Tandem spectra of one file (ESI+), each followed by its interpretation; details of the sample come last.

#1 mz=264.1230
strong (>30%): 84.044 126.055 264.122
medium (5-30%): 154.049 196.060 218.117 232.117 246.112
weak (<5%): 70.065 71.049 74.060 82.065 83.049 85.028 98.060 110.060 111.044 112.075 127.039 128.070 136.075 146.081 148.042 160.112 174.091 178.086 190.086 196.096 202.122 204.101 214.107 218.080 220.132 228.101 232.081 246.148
The ion is C14H18NO4+. A better scan would help confirm this. Confidence 0.97. Elutes at 100 s.
Assigned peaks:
264.122 = precursor
246.112 = C14H16NO3+ (H2O lost)
228.101 = C14H14NO2+ (2 H2O lost)
220.132 = C13H18NO2+ (CO2 lost)
218.117 = C13H16NO2+ (CH2O2 lost)
218.080 = C12H12NO3+ (C2H6O lost)
214.107 = C10H16NO4+ (C4H2 lost)
204.101 = C12H14NO2+ (C2H4O2 lost)
196.096 = C10H14NO3+ (C4H4O lost)
196.060 = C9H10NO4+ (C5H8 lost)
190.086 = C11H12NO2+ (C3H6O2 lost)
178.086 = C10H12NO2+ (C4H6O2 lost)
160.112 = C11H14N+ (C3H4O4 lost)
154.049 = C7H8NO3+ (C7H10O lost)
146.081 = C6H12NO3+ (C8H6O lost)
128.070 = C6H10NO2+ (C8H8O2 lost)
126.055 = C6H8NO2+ (C8H10O2 lost)
112.075 = C6H10NO+ (C8H8O3 lost)
111.044 = C6H7O2+ (C8H11NO2 lost)
110.060 = C6H8NO+ (C8H10O3 lost)
85.028 = C4H5O2+ (C10H13NO2 lost)
84.044 = C4H6NO+ (C10H12O3 lost)
83.049 = C5H7O+ (C9H11NO3 lost)
74.060 = C3H8NO+ (C11H10O3 lost)

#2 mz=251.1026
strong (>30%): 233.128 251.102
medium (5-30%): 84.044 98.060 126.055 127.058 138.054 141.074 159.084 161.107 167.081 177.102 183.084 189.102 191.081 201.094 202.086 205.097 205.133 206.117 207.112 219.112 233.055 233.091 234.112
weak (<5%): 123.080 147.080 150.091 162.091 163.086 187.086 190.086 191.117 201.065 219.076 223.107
Tentative composition C12H15N2O4+. Confidence 0.52. Elutes at 111 s.
Assigned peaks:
251.102 = precursor
233.091 = C12H13N2O3+ (H2O lost)
223.107 = C11H15N2O3+ (CO lost)
219.076 = C11H11N2O3+ (CH4O lost)
207.112 = C11H15N2O2+ (CO2 lost)
205.097 = C11H13N2O2+ (CH2O2 lost)
201.065 = C11H9N2O2+ (CH6O2 lost)
191.081 = C10H11N2O2+ (C2H4O2 lost)
190.086 = C11H12NO2+ (CH3NO2 lost)
189.102 = C11H13N2O+ (CH2O3 lost)
187.086 = C11H11N2O+ (CH2O2 + H2O lost)
177.102 = C10H13N2O+ (C2H2O3 lost)
167.081 = C8H11N2O2+ (C4H4O2 lost)
163.086 = C9H11N2O+ (C3H4O3 lost)
162.091 = C10H12NO+ (C2H3NO3 lost)
161.107 = C10H13N2+ (C2H2O4 lost)
150.091 = C9H12NO+ (C3H3NO3 lost)
147.080 = C10H11O+ (C2H4N2O3 lost)
138.054 = C7H8NO2+ (C5H7NO2 lost)
126.055 = C6H8NO2+ (C6H7NO2 lost)
123.080 = C8H11O+ (C4H4N2O3 lost)
98.060 = C5H8NO+ (C7H7NO3 lost)
84.044 = C4H6NO+ (C8H9NO3 lost)

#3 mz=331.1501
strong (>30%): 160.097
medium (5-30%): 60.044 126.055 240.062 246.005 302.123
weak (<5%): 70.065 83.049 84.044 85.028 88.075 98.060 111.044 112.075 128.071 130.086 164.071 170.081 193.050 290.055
Tentative composition C14H23N2O7+. Confidence 0.57. Elutes at 93 s.
Assigned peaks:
302.123 = C13H20NO7+ (CH3N lost)
160.097 = C7H14NO3+ (C7H9NO4 lost)
130.086 = C6H12NO2+
126.055 = C6H8NO2+
111.044 = C6H7O2+
98.060 = C5H8NO+
85.028 = C4H5O2+
83.049 = C5H7O+
60.044 = C2H6NO+

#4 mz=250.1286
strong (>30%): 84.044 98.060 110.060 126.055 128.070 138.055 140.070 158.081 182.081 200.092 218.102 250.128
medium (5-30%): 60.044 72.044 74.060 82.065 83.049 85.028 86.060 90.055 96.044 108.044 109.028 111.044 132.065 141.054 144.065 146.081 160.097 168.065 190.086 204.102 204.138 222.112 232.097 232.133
Ion C10H20NO6+, likely [M+H]+ of C10H19NO6; structure open. Confidence 0.90. Elutes at 84 s.
Assigned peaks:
250.128 = precursor
218.102 = C9H16NO5+ (CH4O lost)
200.092 = C9H14NO4+ (CH6O2 lost)
182.081 = C9H12NO3+ (CH8O3 lost)
168.065 = C8H10NO3+ (C2H10O3 lost)
160.097 = C7H14NO3+ (C3H6O3 lost)
158.081 = C7H12NO3+ (C3H8O3 lost)
146.081 = C6H12NO3+ (C4H8O3 lost)
144.065 = C6H10NO3+ (C4H10O3 lost)
141.054 = C7H9O3+ (C3H11NO3 lost)
140.070 = C7H10NO2+ (C3H10O4 lost)
138.055 = C7H8NO2+ (C3H12O4 lost)
132.065 = C5H10NO3+ (C5H10O3 lost)
128.070 = C6H10NO2+ (C4H10O4 lost)
126.055 = C6H8NO2+ (C4H12O4 lost)
111.044 = C6H7O2+ (C4H13NO4 lost)
110.060 = C6H8NO+ (C4H12O5 lost)
109.028 = C6H5O2+ (C4H15NO4 lost)
108.044 = C6H6NO+ (C4H14O5 lost)
98.060 = C5H8NO+ (C5H12O5 lost)
96.044 = C5H6NO+ (C5H14O5 lost)
90.055 = C3H8NO2+ (C7H12O4 lost)
86.060 = C4H8NO+ (C6H12O5 lost)
85.028 = C4H5O2+ (C6H15NO4 lost)
84.044 = C4H6NO+ (C6H14O5 lost)
83.049 = C5H7O+ (C5H13NO5 lost)
82.065 = C5H8N+ (C5H12O6 lost)
74.060 = C3H8NO+ (C7H12O5 lost)
72.044 = C3H6NO+ (C7H14O5 lost)
60.044 = C2H6NO+ (C8H14O5 lost)

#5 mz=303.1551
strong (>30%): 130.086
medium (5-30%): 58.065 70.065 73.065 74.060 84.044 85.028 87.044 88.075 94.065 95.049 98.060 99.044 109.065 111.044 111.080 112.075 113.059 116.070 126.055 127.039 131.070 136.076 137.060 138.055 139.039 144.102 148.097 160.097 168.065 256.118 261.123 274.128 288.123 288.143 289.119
Ion C13H23N2O6+, likely [M+H]+ of C13H22N2O6; structure open. Confidence 0.71. Elutes at 93 s.
Assigned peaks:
274.128 = C12H20NO6+ (CH3N lost)
256.118 = C12H18NO5+ (CH5NO lost)
168.065 = C8H10NO3+ (C5H13NO3 lost)
160.097 = C7H14NO3+ (C6H9NO3 lost)
148.097 = C6H14NO3+ (C7H9NO3 lost)
144.102 = C7H14NO2+ (C6H9NO4 lost)
139.039 = C7H7O3+ (C6H16N2O3 lost)
138.055 = C7H8NO2+ (C6H15NO4 lost)
137.060 = C8H9O2+ (C5H14N2O4 lost)
136.076 = C8H10NO+ (C5H13NO5 lost)
131.070 = C6H11O3+ (C7H12N2O3 lost)
130.086 = C6H12NO2+ (C7H11NO4 lost)
127.039 = C6H7O3+ (C7H16N2O3 lost)
126.055 = C6H8NO2+ (C7H15NO4 lost)
116.070 = C5H10NO2+ (C8H13NO4 lost)
113.059 = C6H9O2+ (C7H14N2O4 lost)
112.075 = C6H10NO+ (C7H13NO5 lost)
111.080 = C7H11O+ (C6H12N2O5 lost)
111.044 = C6H7O2+ (C7H16N2O4 lost)
109.065 = C7H9O+ (C6H14N2O5 lost)
99.044 = C5H7O2+
98.060 = C5H8NO+
95.049 = C6H7O+
94.065 = C6H8N+
88.075 = C4H10NO+
87.044 = C4H7O2+
85.028 = C4H5O2+
84.044 = C4H6NO+
74.060 = C3H8NO+
73.065 = C4H9O+
70.065 = C4H8N+
58.065 = C3H8N+

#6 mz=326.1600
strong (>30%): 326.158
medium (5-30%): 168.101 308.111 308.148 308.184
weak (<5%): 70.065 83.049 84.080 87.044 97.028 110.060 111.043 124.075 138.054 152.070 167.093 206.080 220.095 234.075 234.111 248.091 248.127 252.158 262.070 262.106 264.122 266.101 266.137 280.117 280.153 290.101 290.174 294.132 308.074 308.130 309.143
Tentative composition C16H24NO6+. Confidence 0.88. Elutes at 135 s.
Assigned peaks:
326.158 = precursor
308.148 = C16H22NO5+ (H2O lost)
294.132 = C15H20NO5+ (CH4O lost)
280.153 = C15H22NO4+ (CH2O2 lost)
280.117 = C14H18NO5+ (C2H6O lost)
266.101 = C13H16NO5+ (C3H8O lost)
264.122 = C14H18NO4+ (C2H6O2 lost)
262.106 = C14H16NO4+ (C2H8O2 lost)
248.091 = C13H14NO4+ (C3H10O2 lost)
234.111 = C13H16NO3+ (C3H8O3 lost)
206.080 = C11H12NO3+ (C5H12O3 lost)
168.101 = C9H14NO2+ (C7H10O4 lost)
167.093 = C9H13NO2+•
152.070 = C8H10NO2+ (C8H14O4 lost)
138.054 = C7H8NO2+ (C9H16O4 lost)
124.075 = C7H10NO+
111.043 = C6H7O2+
110.060 = C6H8NO+
97.028 = C5H5O2+
87.044 = C4H7O2+
84.080 = C5H10N+
83.049 = C5H7O+
70.065 = C4H8N+

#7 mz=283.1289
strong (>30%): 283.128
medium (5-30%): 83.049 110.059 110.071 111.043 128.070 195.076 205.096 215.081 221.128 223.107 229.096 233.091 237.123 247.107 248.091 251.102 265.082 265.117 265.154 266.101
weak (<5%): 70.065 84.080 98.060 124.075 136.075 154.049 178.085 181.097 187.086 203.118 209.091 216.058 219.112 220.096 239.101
Ion C13H19N2O5+, likely [M+H]+ of C13H18N2O5; structure open. Confidence 0.78. Elutes at 109 s.
Assigned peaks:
283.128 = precursor
266.101 = C13H16NO5+ (NH3 lost)
265.117 = C13H17N2O4+ (H2O lost)
251.102 = C12H15N2O4+ (CH4O lost)
248.091 = C13H14NO4+ (H2O + NH3 lost)
247.107 = C13H15N2O3+ (2 H2O lost)
239.101 = C11H15N2O4+ (C2H4O lost)
237.123 = C12H17N2O3+ (CH2O2 lost)
233.091 = C12H13N2O3+ (CH6O2 lost)
229.096 = C13H13N2O2+ (3 H2O lost)
223.107 = C11H15N2O3+ (C2H4O2 lost)
221.128 = C12H17N2O2+ (CH2O3 lost)
220.096 = C12H14NO3+ (CH5NO2 lost)
219.112 = C12H15N2O2+ (CH2O2 + H2O lost)
215.081 = C12H11N2O2+ (CH8O3 lost)
209.091 = C10H13N2O3+ (C3H6O2 lost)
205.096 = C11H13N2O2+ (C2H6O3 lost)
203.118 = C12H15N2O+ (CH4O4 lost)
195.076 = C9H11N2O3+ (C4H8O2 lost)
187.086 = C11H11N2O+ (C2H8O4 lost)
181.097 = C9H13N2O2+ (C4H6O3 lost)
178.085 = C10H12NO2+ (C3H7NO3 lost)
154.049 = C7H8NO3+ (C6H11NO2 lost)
136.075 = C8H10NO+ (C5H9NO4 lost)
128.070 = C6H10NO2+ (C7H9NO3 lost)
124.075 = C7H10NO+ (C6H9NO4 lost)
111.043 = C6H7O2+ (C7H12N2O3 lost)
110.059 = C6H8NO+ (C7H11NO4 lost)
98.060 = C5H8NO+ (C8H11NO4 lost)
84.080 = C5H10N+ (C8H9NO5 lost)
83.049 = C5H7O+
70.065 = C4H8N+

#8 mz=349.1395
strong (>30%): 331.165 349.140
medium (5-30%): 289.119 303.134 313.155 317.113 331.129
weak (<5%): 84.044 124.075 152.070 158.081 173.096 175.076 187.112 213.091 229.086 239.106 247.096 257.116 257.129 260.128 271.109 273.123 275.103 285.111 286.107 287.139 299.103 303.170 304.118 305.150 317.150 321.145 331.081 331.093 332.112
The ion is C17H21N2O6+. Elutes at 157 s.

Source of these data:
MS platform: Orbitrap Fusion Lumos
Run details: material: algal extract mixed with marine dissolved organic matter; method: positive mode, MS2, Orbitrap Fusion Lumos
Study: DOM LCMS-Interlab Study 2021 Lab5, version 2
